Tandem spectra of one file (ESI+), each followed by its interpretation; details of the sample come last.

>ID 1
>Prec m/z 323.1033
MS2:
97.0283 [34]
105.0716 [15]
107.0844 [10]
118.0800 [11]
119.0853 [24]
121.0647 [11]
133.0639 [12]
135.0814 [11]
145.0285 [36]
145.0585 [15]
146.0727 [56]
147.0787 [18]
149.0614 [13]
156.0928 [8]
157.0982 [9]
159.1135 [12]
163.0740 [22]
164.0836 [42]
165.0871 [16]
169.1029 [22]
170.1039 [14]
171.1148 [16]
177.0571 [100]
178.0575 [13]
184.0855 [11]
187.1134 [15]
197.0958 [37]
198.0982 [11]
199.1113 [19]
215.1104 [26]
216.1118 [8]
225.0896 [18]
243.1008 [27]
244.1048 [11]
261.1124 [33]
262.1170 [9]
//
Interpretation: Ion formula probably C18H15N2O4+. The call may need more than this one scan. Retention 8.6 min.

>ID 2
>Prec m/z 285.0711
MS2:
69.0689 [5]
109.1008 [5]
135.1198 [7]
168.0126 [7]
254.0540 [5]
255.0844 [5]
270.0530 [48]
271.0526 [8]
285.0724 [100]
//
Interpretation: Ion formula probably C16H13O5+. Retention 10.9 min.
Possible structures for C16H12O5 [M+H]+ (probability): Genkwanin, COc1cc(O)c2c(=O)cc(-c3ccc(O)cc3)oc2c1 (0.05); wogonin, COc1c(O)cc(O)c2c(=O)cc(-c3ccccc3)oc12 (0.03); Oroxylin A, COc1c(O)cc2oc(-c3ccccc3)cc(=O)c2c1O (0.03); none of these (0.89)

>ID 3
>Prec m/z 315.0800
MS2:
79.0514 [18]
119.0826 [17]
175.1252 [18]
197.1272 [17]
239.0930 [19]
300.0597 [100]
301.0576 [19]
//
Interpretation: Ion formula probably C15H16NaO6+. This scan alone may not settle the call. Retention 11.2 min.
Peaks: 239.0930 = C12H15O5+

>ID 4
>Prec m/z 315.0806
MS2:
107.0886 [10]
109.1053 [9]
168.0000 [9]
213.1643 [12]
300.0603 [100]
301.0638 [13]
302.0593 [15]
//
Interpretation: Likely metal adduct ion. Retention 11.2 min.

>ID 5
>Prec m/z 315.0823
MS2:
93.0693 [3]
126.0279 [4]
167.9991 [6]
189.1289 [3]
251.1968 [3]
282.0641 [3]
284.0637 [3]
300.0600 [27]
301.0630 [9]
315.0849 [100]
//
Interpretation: Ion formula probably C15H16NaO6+. Retention 11.2 min.
Peaks: 93.0693 = C7H9+; 315.0849 = C15H16NaO6+ (precursor)

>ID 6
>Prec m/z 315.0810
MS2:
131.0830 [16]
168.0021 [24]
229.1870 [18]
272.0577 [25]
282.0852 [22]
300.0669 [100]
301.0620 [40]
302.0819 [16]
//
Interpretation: Ion formula probably C15H16NaO6+. This scan alone may not settle the call. Retention 11.2 min.

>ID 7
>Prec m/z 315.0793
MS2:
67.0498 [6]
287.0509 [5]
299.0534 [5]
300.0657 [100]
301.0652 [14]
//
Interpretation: Likely metal adduct ion. Retention 12.5 min.

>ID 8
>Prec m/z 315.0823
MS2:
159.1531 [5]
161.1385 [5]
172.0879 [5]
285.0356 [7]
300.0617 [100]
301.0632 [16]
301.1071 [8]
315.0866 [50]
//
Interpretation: Ion formula probably C17H15O6+. Retention 12.5 min.
Possible structures (probability): Pectolinarigenin, COc1ccc(-c2cc(=O)c3c(O)c(OC)c(O)cc3o2)cc1 as [M+H]+ (0.12); Velutin, COc1cc(O)c2c(=O)cc(-c3ccc(O)c(OC)c3)oc2c1 as [M+H]+ (0.08); Rosinidin, COc1cc(-c2oc3cc(=[O+]C)cc(O)c-3cc2O)ccc1O as [M]+ (0.08); Ermanin, COc1ccc(-c2oc3cc(O)cc(O)c3c(=O)c2OC)cc1 as [M+H]+ (0.07); none of these (0.65)

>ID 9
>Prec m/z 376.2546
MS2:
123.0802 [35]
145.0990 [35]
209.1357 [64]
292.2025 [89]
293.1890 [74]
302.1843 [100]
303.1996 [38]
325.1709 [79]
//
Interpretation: Ion formula probably C21H34N3O3+. This scan alone may not settle the call. Retention 12.8 min.

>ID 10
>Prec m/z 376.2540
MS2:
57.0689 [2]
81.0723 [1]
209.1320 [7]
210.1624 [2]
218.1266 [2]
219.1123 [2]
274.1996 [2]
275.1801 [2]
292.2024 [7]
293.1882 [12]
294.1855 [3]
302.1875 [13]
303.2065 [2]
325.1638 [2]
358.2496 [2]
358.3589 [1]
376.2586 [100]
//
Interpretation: Likely CC(C)(C)C(=O)Nc1cc(NC(=O)C(C)(C)C)cc(NC(=O)C(C)(C)C)c1 (C21H33N3O3, [M+H]+). Retention 12.8 min.
Peaks: 57.0689 = C4H9+ (*C(C)(C)C); 218.1266 = C12H16N3O+; 219.1123 = C12H15N2O2+; 294.1855 = C20H24NO+; 302.1875 = C17H24N3O2+; 303.2065 = C18H27N2O2+; 358.2496 = C21H32N3O2+; 376.2586 = C21H34N3O3+ (precursor)
Possible structures for C21H33N3O3 [M+H]+ (probability): CC(C)(C)C(=O)Nc1cc(NC(=O)C(C)(C)C)cc(NC(=O)C(C)(C)C)c1 (0.74); none of these (0.26)

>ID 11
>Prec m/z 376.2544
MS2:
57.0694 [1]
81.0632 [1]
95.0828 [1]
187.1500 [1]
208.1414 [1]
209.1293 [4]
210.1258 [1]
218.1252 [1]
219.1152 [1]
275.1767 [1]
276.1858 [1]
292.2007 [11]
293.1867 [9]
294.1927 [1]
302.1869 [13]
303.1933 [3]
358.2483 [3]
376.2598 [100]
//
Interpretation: Likely CC(C)(C)C(=O)Nc1cc(NC(=O)C(C)(C)C)cc(NC(=O)C(C)(C)C)c1 (C21H33N3O3, [M+H]+). Retention 12.8 min.
Peaks: 57.0694 = C4H9+ (*C(C)(C)C); 187.1500 = C14H19+; 209.1293 = C11H17N2O2+; 219.1152 = C12H15N2O2+; 275.1767 = C16H23N2O2+ (*c1cc(NC(=O)C(C)(C)C)cc(NC(=O)C(C)(C)C)c1); 292.2007 = C16H26N3O2+ (*Nc1cc(NC(=O)C(C)(C)C)cc(NC(=O)C(C)(C)C)c1); 302.1869 = C17H24N3O2+; 303.1933 = C19H27O3+; 358.2483 = C21H32N3O2+; 376.2598 = C21H34N3O3+ (precursor)
Possible structures for C21H33N3O3 [M+H]+ (probability): CC(C)(C)C(=O)Nc1cc(NC(=O)C(C)(C)C)cc(NC(=O)C(C)(C)C)c1 (0.75); none of these (0.25)

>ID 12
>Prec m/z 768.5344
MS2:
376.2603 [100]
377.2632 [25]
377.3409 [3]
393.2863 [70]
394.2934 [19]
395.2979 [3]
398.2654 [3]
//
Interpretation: [2M+NH4]+ of C21H33N3O3; best candidate, uncertain: CC(C)(C)C(=O)Nc1cc(NC(=O)C(C)(C)C)cc(NC(=O)C(C)(C)C)c1. Another ion of the same compound would help confirm this. Retention 12.8 min.

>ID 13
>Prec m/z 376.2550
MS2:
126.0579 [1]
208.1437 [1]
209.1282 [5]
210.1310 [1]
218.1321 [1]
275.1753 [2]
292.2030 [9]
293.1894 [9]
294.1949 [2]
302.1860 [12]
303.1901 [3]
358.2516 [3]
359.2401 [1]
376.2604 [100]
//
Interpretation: Ion formula probably C21H34N3O3+. Retention 12.9 min.
Peaks: 208.1437 = C11H18N3O+; 209.1282 = C11H17N2O2+; 275.1753 = C16H23N2O2+; 302.1860 = C17H24N3O2+; 358.2516 = C21H32N3O2+; 376.2604 = C21H34N3O3+ (precursor)
Possible structures for C21H33N3O3 [M+H]+ (probability): CC(C)(C)C(=O)Nc1cc(NC(=O)C(C)(C)C)cc(NC(=O)C(C)(C)C)c1 (0.43); CC(C)CC(=O)Nc1cc(NC(=O)C(C)(C)C)cc(NC(=O)C(C)(C)C)c1 (0.04); none of these (0.53)

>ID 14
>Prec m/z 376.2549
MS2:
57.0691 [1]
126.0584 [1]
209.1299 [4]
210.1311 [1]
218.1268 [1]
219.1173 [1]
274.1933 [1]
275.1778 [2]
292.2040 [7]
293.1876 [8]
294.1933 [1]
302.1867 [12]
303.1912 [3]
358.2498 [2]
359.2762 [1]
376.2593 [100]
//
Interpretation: Likely CC(C)(C)C(=O)Nc1cc(NC(=O)C(C)(C)C)cc(NC(=O)C(C)(C)C)c1 (C21H33N3O3, [M+H]+). Class: Benzene and substituted derivatives. Retention 12.9 min.
Peaks: 57.0691 = C4H9+ (*C(C)(C)C); 209.1299 = C11H17N2O2+; 218.1268 = C12H16N3O+; 274.1933 = C16H24N3O+; 275.1778 = C16H23N2O2+ (*c1cc(NC(=O)C(C)(C)C)cc(NC(=O)C(C)(C)C)c1); 302.1867 = C17H24N3O2+; 358.2498 = C21H32N3O2+; 376.2593 = C21H34N3O3+ (precursor)
Possible structures for C21H33N3O3 [M+H]+ (probability): CC(C)(C)C(=O)Nc1cc(NC(=O)C(C)(C)C)cc(NC(=O)C(C)(C)C)c1 (0.76); none of these (0.24)

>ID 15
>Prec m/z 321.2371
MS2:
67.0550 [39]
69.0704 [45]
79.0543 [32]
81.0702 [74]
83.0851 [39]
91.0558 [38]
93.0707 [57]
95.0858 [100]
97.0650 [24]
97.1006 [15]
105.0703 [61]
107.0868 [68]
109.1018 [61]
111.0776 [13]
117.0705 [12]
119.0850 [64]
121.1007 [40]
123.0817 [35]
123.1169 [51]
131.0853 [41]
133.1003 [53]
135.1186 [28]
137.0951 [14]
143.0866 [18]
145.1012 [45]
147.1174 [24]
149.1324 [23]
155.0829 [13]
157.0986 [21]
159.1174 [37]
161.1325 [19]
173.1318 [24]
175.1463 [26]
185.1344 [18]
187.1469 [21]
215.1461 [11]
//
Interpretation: Ion formula probably C18H34NaO3+. The call may need more than this one scan. Retention 13.2 min.
Peaks: 67.0550 = C5H7+; 69.0704 = C5H9+; 79.0543 = C6H7+; 81.0702 = C6H9+; 83.0851 = C6H11+; 91.0558 = C7H7+; 93.0707 = C7H9+; 95.0858 = C7H11+; 97.0650 = C6H9O+; 97.1006 = C7H13+; 105.0703 = C8H9+; 107.0868 = C8H11+; 109.1018 = C8H13+; 111.0776 = C5H12NaO+; 117.0705 = C9H9+; 119.0850 = C9H11+; 121.1007 = C9H13+; 123.0817 = C8H11O+; 123.1169 = C9H15+; 131.0853 = C10H11+; 135.1186 = C10H15+; 145.1012 = C11H13+; 147.1174 = C11H15+; 149.1324 = C11H17+; 159.1174 = C12H15+; 161.1325 = C12H17+

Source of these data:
Mass spectrometer: micrOTOF-Q II
Run type: pooled QC
Dataset: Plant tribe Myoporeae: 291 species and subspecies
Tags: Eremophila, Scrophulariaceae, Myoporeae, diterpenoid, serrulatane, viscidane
